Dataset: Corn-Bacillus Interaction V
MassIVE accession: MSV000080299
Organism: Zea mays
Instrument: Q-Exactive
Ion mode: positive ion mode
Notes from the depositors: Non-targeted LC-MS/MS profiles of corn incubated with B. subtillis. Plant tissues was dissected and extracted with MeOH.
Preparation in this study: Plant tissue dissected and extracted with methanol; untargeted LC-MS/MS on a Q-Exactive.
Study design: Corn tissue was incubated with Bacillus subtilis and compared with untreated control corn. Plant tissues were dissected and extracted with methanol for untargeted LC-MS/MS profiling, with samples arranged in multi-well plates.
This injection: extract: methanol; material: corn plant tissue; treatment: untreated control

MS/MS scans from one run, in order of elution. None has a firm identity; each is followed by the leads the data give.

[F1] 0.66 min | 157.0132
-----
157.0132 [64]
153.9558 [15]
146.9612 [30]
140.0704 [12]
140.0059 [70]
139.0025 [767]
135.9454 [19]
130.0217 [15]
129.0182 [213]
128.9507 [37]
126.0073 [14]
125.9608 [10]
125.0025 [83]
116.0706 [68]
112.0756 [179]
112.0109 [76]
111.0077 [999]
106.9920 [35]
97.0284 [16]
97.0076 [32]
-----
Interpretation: Ion formula C6H5O5+; adduct and structure open. A better scan would help confirm this.
Candidates, with the chance of each: Citric acid, O=C(O)CC(O)(CC(=O)O)C(=O)O as [M+H-2H2O]+: 30% | 2-(2,5-dioxofuran-3-yl)acetic acid, O=C(O)CC1=CC(=O)OC1=O as [M+H]+: 15% | 2,6-dioxo-3H-pyran-5-carboxylic acid, O=C1CC=C(C(=O)O)C(=O)O1 as [M+H]+: 8% | O=C1C=C(C(=O)O)CC(=O)O1 as [M+H]+: 7% | 2-(3-hydroxy-5-oxofuran-2-ylidene)acetic acid, O=C(O)C=C1OC(=O)C=C1O as [M+H]+: 3% | something else: 37%
Peak assignments: 157.0132 precursor | 129.0182 C5H5O4+ (CO lost) | 111.0077 C5H3O3+ (CH2O2 lost)

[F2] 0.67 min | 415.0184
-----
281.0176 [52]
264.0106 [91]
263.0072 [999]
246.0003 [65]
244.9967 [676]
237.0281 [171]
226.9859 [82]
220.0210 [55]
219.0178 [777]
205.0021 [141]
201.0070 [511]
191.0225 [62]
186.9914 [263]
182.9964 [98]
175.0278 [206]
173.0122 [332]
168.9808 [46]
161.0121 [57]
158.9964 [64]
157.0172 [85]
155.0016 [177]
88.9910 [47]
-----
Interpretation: Likely metal adduct ion.

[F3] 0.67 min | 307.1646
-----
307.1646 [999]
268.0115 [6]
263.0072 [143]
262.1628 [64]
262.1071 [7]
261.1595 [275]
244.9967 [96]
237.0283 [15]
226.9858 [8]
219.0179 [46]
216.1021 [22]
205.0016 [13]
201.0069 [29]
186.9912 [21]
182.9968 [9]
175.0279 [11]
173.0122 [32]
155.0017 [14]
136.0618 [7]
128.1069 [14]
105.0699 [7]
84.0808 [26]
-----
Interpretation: Reads as calcium adduct ion (CaC10H27N4O4+).

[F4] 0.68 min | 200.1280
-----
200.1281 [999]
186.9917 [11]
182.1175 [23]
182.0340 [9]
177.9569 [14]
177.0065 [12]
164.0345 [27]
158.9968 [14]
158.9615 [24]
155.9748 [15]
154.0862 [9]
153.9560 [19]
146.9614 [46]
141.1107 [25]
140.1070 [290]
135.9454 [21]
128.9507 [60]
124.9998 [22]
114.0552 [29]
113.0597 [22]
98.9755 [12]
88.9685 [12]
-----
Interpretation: Likely formula C10H17NO3 ([M+H]+, ion C10H18NO3+).
Peak assignments: 200.1281 precursor | 182.1175 C10H16NO2+ (H2O lost) | 140.1070 C8H14NO+ (C2H4O2 lost) | 114.0552 C5H8NO2+ (C5H10O lost) | 113.0597 C6H9O2+ (C4H9NO lost)

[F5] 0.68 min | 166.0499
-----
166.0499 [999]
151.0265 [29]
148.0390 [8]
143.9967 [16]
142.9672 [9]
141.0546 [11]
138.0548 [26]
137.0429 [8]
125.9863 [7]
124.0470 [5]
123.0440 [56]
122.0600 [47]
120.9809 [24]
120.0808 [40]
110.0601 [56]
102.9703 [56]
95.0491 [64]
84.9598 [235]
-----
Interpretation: Reads as calcium adduct ion (CaC2H12N3O3+).

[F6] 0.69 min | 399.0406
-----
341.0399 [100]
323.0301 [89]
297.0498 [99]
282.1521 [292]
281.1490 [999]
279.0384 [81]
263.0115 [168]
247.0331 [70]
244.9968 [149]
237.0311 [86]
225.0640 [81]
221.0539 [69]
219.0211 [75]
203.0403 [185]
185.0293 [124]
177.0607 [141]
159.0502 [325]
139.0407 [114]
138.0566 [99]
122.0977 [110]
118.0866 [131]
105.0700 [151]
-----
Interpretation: Small ions: 118.0866 C5H12NO2+, 105.0700 C8H9+. Formula: undetermined. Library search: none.

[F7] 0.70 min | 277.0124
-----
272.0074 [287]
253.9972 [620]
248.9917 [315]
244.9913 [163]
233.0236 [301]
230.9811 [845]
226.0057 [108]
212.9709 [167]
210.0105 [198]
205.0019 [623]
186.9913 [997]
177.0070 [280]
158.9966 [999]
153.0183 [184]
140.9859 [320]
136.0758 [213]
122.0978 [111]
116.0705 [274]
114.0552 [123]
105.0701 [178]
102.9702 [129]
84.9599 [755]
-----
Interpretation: Losses from the precursor: CO2 to 233.0236. Small ions: 114.0552 C5H8NO2+. Formula: undetermined. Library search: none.

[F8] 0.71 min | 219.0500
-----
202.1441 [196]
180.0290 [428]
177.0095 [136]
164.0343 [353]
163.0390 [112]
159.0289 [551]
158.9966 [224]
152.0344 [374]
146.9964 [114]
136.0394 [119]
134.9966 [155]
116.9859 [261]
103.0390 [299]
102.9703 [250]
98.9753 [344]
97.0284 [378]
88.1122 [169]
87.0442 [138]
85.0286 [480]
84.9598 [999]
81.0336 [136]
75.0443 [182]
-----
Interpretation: Likely formula C8H10O7 ([M+H]+, ion C8H11O7+). Much of the strong signal is not assigned to this ion.

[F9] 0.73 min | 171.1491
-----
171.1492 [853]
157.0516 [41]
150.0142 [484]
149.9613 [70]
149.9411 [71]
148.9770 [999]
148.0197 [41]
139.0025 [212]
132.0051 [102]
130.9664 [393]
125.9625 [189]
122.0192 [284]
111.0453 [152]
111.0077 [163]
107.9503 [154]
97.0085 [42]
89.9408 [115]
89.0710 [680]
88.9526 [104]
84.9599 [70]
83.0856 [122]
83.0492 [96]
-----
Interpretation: Tentative composition C9H19N2O+. The call may need more than this one scan. Much of the strong signal is not assigned to this ion.

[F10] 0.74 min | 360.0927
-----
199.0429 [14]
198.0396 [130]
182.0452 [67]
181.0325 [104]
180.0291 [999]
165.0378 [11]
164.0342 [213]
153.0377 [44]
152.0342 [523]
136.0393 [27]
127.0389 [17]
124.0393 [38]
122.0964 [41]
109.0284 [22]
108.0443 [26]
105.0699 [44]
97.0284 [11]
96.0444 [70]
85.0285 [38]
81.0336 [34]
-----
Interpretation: Tentatively TRIBOA-glucoside, O=C1C(OC2OC(CO)C(O)C(O)C2O)Oc2cc(O)ccc2N1O or a related isomer (C14H17NO10, [M+H]+).
Candidates for C14H17NO10 [M+H]+, with the chance of each: TRIBOA-glucoside, O=C1C(OC2OC(CO)C(O)C(O)C2O)Oc2cc(O)ccc2N1O: 54% | something else: 46%
Peak assignments: 198.0396 C8H8NO5+ | 182.0452 C8H8NO4+ | 180.0291 C8H6NO4+ | 164.0342 C8H6NO3+ | 152.0342 C7H6NO3+ | 122.0964 C8H12N+ | 105.0699 C8H9+ | 96.0444 C5H6NO+

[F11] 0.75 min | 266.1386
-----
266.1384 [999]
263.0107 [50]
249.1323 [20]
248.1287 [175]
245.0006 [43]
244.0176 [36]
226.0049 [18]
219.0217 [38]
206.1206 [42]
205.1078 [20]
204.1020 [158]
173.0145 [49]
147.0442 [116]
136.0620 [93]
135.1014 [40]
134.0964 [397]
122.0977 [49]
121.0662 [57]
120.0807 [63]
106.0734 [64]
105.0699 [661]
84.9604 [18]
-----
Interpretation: Ion formula C14H20NO4+; adduct and structure open. A better scan would help confirm this.
Peak assignments: 266.1384 precursor | 248.1287 C14H18NO3+ (H2O lost) | 204.1020 C12H14NO2+ (C2H6O2 lost) | 147.0442 C9H7O2+ | 134.0964 C9H12N+ | 120.0807 C8H10N+ | 105.0699 C8H9+

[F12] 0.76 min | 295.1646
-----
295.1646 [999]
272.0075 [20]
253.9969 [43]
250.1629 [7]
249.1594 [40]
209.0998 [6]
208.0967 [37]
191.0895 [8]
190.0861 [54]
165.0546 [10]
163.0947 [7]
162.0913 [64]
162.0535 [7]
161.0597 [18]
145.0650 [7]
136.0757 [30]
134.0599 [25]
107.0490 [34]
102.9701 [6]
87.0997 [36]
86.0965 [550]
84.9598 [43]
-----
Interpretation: Tentatively Ile-Tyr, CCC(C)C(N)C(=O)NC(Cc1ccc(O)cc1)C(=O)O or a related isomer (C15H22N2O4, [M+H]+). Class: Carboxylic acids and derivatives.
Candidates for C15H22N2O4 [M+H]+, with the chance of each: H-Leu-Tyr-OH, CC(C)CC(N)C(=O)NC(Cc1ccc(O)cc1)C(=O)O: 15% | Ile-Tyr, CCC(C)C(N)C(=O)NC(Cc1ccc(O)cc1)C(=O)O: 5% | something else: 80%
Peak assignments: 295.1646 precursor | 249.1594 C14H21N2O2+ (CH2O2 lost) | 208.0967 C11H14NO3+ (C4H9NO lost) | 190.0861 C11H12NO2+ | 162.0913 C10H12NO+ | 136.0757 C8H10NO+ | 134.0599 C8H8NO+ | 107.0490 C7H7O+ | 86.0965 C5H12N+

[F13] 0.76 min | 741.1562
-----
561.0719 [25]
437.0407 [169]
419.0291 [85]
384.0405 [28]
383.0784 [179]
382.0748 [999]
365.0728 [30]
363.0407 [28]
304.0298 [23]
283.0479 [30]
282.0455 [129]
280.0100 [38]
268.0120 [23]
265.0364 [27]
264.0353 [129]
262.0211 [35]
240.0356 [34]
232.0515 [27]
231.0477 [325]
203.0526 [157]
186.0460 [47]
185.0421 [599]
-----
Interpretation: Tentative composition C28H34N2NaO20+. Another ion of the same compound would help confirm this.
Peak assignments: 282.0455 C8H12NO10+ | 264.0353 C8H10NO9+ | 231.0477 C7H12NaO7+ | 203.0526 C6H12NaO6+ | 185.0421 C6H10NaO5+

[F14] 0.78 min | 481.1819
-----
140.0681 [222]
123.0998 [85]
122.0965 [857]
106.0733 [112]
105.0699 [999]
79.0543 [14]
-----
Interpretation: Small ions: 122.0965 C8H12N+, 105.0699 C8H9+. Formula: undetermined. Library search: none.

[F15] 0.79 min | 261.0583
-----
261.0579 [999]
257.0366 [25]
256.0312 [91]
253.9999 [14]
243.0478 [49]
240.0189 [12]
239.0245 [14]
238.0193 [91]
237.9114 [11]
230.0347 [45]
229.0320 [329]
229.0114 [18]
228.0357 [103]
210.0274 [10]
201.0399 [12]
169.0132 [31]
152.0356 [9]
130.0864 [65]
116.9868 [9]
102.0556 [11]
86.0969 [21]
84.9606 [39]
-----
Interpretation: Likely formula C8H14O8 ([M+Na]+, ion C8H14NaO8+).

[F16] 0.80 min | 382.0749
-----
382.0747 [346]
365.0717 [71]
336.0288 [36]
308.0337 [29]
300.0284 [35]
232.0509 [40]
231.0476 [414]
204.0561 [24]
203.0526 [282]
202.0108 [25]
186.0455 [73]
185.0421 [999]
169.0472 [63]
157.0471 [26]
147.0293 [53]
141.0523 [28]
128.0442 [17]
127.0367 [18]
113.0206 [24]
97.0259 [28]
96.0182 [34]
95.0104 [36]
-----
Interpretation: Likely formula C14H17NO10 ([M+Na]+, ion C14H17NNaO10+). Another ion of the same compound would help confirm this.
Peak assignments: 382.0747 precursor | 231.0476 C7H12NaO7+ | 203.0526 C6H12NaO6+ | 185.0421 C6H10NaO5+ | 169.0472 C6H10NaO4+ | 147.0293 C5H7O5+

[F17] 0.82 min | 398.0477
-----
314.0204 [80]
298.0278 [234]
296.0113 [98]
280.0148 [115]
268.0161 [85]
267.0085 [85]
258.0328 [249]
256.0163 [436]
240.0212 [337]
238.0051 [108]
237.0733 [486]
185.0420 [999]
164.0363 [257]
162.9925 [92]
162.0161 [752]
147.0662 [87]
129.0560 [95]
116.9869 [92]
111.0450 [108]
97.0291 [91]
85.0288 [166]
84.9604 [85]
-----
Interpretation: Tentative composition C14H17KNO10+. Another ion of the same compound would help confirm this.

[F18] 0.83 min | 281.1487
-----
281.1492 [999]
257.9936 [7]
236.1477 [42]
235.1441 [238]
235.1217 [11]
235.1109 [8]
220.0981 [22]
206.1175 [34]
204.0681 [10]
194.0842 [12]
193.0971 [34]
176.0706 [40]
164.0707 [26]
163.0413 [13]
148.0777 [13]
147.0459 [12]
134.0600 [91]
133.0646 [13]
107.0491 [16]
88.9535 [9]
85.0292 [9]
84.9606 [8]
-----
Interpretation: Tentative composition C14H21N2O4+. Class: Carboxylic acids and derivatives.
Candidates for C14H20N2O4 [M+H]+, with the chance of each: CCC(C)C(N=Cc1c(CO)cnc(C)c1O)C(=O)O: 17% | Val-Tyr, CC(C)C(N)C(=O)NC(Cc1ccc(O)cc1)C(=O)O: 3% | something else: 80%
Peak assignments: 281.1492 precursor | 235.1441 C13H19N2O2+ (CH2O2 lost) | 220.0981 C12H14NO3+ (C2H7NO lost) | 206.1175 C12H16NO2+ (C2H5NO2 lost) | 193.0971 C10H13N2O2+ (C4H8O2 lost) | 176.0706 C10H10NO2+ | 164.0707 C9H10NO2+ | 134.0600 C8H8NO+ | 133.0646 C9H9O+ | 107.0491 C7H7O+

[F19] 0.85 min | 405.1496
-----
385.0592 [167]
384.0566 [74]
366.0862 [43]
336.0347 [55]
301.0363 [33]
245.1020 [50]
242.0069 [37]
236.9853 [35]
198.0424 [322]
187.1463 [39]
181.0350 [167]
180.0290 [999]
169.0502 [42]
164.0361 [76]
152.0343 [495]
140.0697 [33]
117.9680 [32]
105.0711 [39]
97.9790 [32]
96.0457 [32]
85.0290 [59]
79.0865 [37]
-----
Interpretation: Small ions: 85.0290 C4H5O2+. Candidate ion formulas, none certain: C16H25N2O10+, score 0.21. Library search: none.

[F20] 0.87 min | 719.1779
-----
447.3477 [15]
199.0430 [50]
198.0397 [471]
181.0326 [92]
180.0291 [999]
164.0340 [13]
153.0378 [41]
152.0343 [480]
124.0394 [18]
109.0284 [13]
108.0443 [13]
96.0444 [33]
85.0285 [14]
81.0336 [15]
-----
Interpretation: Tentative composition C28H35N2O20+.
Candidates for C14H17NO10 [2M+H]+, with the chance of each: TRIBOA-glucoside, O=C1C(OC2OC(CO)C(O)C(O)C2O)Oc2cc(O)ccc2N1O: 30% | something else: 70%
Peak assignments: 198.0397 C8H8NO5+ | 180.0291 C8H6NO4+ | 152.0343 C7H6NO3+

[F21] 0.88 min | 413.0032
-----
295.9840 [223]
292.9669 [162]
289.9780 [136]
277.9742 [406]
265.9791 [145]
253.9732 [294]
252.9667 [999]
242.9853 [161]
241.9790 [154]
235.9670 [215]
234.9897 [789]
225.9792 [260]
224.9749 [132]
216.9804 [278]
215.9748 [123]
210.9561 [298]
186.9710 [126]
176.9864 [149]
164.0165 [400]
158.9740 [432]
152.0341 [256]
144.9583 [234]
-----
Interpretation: Likely inorganic or metal-containing ion.

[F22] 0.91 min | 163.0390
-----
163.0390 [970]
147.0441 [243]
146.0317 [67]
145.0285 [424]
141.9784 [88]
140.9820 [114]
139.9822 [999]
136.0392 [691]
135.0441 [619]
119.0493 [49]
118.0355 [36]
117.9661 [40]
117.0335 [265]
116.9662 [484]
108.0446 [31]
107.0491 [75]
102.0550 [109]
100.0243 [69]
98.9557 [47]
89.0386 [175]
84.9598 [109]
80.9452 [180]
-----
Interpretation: Tentative composition C9H7O3+.
